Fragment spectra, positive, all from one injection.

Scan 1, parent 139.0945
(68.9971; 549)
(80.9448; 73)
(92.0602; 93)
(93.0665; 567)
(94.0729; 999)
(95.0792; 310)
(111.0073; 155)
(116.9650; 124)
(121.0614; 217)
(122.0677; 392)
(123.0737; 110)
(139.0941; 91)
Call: Precursor loses NH3 to 122.0677, CH3NO to 94.0729.

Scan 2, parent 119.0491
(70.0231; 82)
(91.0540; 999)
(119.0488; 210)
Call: C8H7O+; most likely C8H6O as [M+H]+. No structure assigned. (p = 0.78).
Candidates, with the chance of each: 0.33 Benzofuran, c1ccc2occc2c1 as [M+H]+; 0.04 Phenylacetic acid, O=C(O)Cc1ccccc1 as [M+H-H2O]+; 0.63 not listed
Peak assignments: 91.0540 C7H7+; 119.0488 C8H7O+ precursor

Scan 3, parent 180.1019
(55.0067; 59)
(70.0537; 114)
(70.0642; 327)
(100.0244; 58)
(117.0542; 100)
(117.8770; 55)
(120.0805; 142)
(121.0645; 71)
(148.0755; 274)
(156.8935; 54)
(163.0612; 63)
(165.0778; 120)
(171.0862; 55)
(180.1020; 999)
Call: C10H14NO2+; most likely C10H13NO2 as [M+H]+. No structure assigned. (p = 0.88).
Candidates for C10H13NO2 [M+H]+, with the chance of each: 0.22 Methyl 2-(dimethylamino)benzoate, COC(=O)c1ccccc1N(C)C; 0.07 methyl 4-methyl-2-(methylamino)benzoate, CNc1cc(C)ccc1C(=O)OC; 0.04 1-methoxy-8-methyl-3,4-dihydro-1H-pyrano[3,4-c]pyridine, COC1OCCc2ccnc(C)c21; 0.67 not listed
Peak assignments: 70.0642 C4H8N+; 120.0805 C8H10N+; 121.0645 C8H9O+; 148.0755 C9H10NO+; 165.0778 C9H11NO2+•; 180.1020 C10H14NO2+ precursor

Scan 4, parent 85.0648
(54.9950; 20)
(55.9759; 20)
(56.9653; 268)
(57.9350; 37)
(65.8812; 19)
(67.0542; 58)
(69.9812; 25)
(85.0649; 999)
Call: Best ion formula, uncertain: C5H9O+. This spectrum alone may not be enough to confirm it.

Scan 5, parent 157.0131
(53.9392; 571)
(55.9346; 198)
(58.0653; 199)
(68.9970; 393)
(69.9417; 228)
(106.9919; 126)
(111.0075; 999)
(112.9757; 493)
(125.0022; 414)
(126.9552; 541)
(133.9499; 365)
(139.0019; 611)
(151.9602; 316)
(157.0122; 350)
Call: C6H5O5+; most likely C6H4O5 as [M+H]+. No structure assigned. Some main peaks are unassigned, so the spectrum may be mixed.

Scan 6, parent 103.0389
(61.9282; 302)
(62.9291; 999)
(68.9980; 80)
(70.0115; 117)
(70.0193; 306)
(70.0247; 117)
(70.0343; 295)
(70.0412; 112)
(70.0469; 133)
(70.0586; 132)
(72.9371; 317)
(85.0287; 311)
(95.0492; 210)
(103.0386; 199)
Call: C4H7O3+; most likely C4H6O3 as [M+H]+. No structure assigned. Some main peaks are unassigned, so the spectrum may be mixed.

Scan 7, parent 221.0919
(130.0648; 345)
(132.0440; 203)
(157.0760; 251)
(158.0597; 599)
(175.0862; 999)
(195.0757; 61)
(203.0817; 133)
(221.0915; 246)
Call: [M+H]+ of C11H12N2O3; best candidate, uncertain: Oxindolylalanine, NC(CC1C(=O)Nc2ccccc21)C(=O)O. (p = 0.64).
Candidates for C11H12N2O3 [M+H]+, with the chance of each: 0.64 Oxindolylalanine, NC(CC1C(=O)Nc2ccccc21)C(=O)O; 0.04 O=C(O)C1CC2c3ccccc3NOC2N1; 0.04 2-(3-amino-2-oxo-3,4-dihydro-1H-quinolin-4-yl)acetic acid, NC1C(=O)Nc2ccccc2C1CC(=O)O; 0.03 O=C(O)C1CC2(O)c3ccccc3NC2N1; 0.25 not listed
Peak assignments: 130.0648 C9H8N+; 132.0440 C8H6NO+; 157.0760 C10H9N2+; 158.0597 C10H8NO+; 175.0862 C10H11N2O+; 195.0757 C9H11N2O3+; 203.0817 C11H11N2O2+; 221.0915 C11H13N2O3+ precursor

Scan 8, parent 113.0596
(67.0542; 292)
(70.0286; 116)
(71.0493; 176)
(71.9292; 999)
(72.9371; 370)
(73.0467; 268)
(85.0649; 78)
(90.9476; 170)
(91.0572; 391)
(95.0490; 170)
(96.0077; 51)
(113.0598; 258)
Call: C6H9O2+; most likely C6H8O2 as [M+H]+. No structure assigned. Some main peaks are unassigned, so the spectrum may be mixed.

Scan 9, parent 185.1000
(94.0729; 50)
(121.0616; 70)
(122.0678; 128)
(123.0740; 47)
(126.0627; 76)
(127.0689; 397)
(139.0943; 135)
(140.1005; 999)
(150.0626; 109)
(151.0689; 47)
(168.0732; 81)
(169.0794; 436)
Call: Precursor loses H2O + NH3 to 150.0626, CH2O2 to 139.0943.

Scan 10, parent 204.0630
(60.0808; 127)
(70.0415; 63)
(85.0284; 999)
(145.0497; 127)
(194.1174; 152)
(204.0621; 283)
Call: By mass alone: 85.0284 C4H5O2+, 60.0808 C3H10N+. Possible markers: 85.0284 (the acylcarnitine marker). Tentative formulas, best first: C9H11NNaO3+ 0.12.

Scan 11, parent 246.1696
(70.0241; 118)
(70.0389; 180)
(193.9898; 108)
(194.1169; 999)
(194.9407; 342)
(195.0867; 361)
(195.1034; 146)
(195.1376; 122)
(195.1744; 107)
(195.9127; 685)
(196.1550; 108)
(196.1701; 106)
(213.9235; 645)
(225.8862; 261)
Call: Best ion formula, uncertain: C12H24NO4+. Some main peaks are unassigned, so the spectrum may be mixed.

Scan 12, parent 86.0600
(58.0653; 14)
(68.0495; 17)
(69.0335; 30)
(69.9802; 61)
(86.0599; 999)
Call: C4H8NO+; most likely C4H7NO as [M+H]+. No structure assigned.

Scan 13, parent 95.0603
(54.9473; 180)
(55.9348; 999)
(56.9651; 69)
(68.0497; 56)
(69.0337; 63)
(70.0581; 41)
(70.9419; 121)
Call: C5H7N2+; most likely C5H6N2 as [M+H]+. No structure assigned. Some main peaks are unassigned, so the spectrum may be mixed.

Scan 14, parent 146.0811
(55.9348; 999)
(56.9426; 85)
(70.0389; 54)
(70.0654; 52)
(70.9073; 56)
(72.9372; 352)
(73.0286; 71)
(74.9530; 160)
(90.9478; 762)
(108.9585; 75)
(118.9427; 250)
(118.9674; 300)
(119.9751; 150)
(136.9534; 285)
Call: Best ion formula, uncertain: C6H12NO3+. Some main peaks are unassigned, so the spectrum may be mixed.

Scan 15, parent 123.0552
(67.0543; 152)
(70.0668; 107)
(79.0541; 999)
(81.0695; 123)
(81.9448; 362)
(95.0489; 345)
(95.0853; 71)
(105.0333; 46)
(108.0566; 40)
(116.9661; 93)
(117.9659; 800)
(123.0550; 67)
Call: Ion formula C6H7N2O+; adduct and structure open.

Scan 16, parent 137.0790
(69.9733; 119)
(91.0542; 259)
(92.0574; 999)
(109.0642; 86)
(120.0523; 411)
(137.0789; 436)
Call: Precursor loses NH3 to 120.0523, CH3NO to 92.0574.

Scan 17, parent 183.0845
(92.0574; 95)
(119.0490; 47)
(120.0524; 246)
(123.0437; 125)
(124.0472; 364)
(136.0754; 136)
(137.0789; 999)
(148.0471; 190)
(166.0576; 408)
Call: Precursor loses NH3 to 166.0576, H2O + NH3 to 148.0471, CH2O2 to 137.0789.

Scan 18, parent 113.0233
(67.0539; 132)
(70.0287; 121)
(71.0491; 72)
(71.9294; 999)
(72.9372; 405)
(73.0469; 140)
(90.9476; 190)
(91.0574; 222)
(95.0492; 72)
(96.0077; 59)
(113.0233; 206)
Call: Best ion formula, uncertain: C5H5O3+. This spectrum alone may not be enough to confirm it. Some main peaks are unassigned, so the spectrum may be mixed.

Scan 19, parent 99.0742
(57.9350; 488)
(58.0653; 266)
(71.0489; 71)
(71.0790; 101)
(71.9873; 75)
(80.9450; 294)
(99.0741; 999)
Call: Precursor loses CO to 71.0790.

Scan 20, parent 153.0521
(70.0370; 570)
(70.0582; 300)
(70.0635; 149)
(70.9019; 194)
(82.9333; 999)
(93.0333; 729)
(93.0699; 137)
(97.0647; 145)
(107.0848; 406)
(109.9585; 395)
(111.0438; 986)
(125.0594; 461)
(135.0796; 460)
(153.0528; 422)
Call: By mass alone: 97.0647 C6H9O+.

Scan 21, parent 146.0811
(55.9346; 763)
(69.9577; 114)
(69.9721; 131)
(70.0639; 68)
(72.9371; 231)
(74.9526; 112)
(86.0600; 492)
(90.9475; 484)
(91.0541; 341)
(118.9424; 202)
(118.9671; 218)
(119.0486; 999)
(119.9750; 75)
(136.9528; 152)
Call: C6H12NO3+; most likely C6H11NO3 as [M+H]+. No structure assigned. Some main peaks are unassigned, so the spectrum may be mixed.

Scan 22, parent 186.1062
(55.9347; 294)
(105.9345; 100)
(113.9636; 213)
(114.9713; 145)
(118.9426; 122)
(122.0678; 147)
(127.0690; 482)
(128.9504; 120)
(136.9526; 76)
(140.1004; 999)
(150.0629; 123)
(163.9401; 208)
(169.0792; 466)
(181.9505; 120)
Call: Precursor loses NH3 to 169.0792, CH2O2 to 140.1004.

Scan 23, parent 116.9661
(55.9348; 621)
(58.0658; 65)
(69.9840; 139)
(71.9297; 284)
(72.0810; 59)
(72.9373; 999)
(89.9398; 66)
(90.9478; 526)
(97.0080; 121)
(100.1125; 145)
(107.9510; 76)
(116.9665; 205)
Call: No confident match or formula.

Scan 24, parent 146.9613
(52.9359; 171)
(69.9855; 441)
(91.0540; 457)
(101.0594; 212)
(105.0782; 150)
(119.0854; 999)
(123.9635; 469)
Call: No annotation.

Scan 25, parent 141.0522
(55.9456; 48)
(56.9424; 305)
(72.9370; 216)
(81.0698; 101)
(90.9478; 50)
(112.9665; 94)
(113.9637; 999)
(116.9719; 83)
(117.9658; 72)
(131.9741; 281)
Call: Likely inorganic or metal-containing ion. (p = 0.80).

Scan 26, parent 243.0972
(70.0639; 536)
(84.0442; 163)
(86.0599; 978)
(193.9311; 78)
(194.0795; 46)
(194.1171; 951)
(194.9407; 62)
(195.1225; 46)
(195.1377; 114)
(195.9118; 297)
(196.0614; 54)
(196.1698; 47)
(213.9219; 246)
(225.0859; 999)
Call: Best ion formula, uncertain: C10H15N2O5+.

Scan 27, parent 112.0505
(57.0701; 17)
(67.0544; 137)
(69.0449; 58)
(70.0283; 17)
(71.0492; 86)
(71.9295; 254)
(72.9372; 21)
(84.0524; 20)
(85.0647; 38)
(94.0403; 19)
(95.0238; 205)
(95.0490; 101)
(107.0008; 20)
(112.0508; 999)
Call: C4H6N3O+; most likely C4H5N3O as [M+H]+. No structure assigned.

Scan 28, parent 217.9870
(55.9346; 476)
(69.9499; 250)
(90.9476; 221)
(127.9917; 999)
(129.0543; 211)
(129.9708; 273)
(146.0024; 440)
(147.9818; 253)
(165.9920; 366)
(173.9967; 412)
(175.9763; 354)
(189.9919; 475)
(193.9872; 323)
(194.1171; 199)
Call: Precursor loses CO to 189.9919, C2H2O to 175.9763, CO2 to 173.9967, C6H10O5 to 55.9346.

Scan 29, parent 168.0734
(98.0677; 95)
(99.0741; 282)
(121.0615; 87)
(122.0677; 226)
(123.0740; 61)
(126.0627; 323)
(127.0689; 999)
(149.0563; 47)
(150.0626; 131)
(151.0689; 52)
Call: Precursor loses H2O to 150.0626, C2H2O to 126.0627, CH2O2 to 122.0677.
